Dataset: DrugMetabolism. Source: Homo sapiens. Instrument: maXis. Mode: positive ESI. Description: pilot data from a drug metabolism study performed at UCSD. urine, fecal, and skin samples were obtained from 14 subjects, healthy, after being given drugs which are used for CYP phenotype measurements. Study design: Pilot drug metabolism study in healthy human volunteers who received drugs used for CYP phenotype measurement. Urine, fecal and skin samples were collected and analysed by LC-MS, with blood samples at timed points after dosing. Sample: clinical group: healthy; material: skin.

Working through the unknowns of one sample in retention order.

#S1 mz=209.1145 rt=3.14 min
1) 199.0854	10
2) 191.1419	16
3) 185.0338	7
4) 181.1228	15
5) 177.0488	7
6) 173.1337	8
7) 167.1370	8
8) 163.1151	11
9) 149.0565	100 (C7H10NaO2+)
10) 135.1138	18
11) 133.0998	20
12) 123.0797	9 (C8H11O+)
13) 107.0796	10
14) 105.0284	23
15) 97.0243	9 (C3H6NaO2+)
16) 95.0835	10
17) 84.0867	6
18) 81.0683	10
Annotation: Best ion formula, uncertain: C10H18NaO3+.
Chance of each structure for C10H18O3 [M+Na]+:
- 25% Cyclobutyrol, CCC(C(=O)O)C1(O)CCCCC1
- 75% not listed

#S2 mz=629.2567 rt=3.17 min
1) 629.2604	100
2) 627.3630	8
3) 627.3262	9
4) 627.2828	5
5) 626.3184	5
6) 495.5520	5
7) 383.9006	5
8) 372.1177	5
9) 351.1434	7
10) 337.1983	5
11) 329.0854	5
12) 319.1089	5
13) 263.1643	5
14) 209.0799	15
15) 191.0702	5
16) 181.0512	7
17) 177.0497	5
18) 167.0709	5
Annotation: Best ion formula, uncertain: C33H41O12+. A better scan would help confirm this.

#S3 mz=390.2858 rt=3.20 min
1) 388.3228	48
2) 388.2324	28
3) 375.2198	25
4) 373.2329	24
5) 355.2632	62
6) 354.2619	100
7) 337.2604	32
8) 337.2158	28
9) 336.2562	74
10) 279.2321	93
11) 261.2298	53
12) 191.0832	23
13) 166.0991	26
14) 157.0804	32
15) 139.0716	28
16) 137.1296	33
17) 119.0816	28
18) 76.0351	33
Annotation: Best ion formula, uncertain: C20H40NO6+.
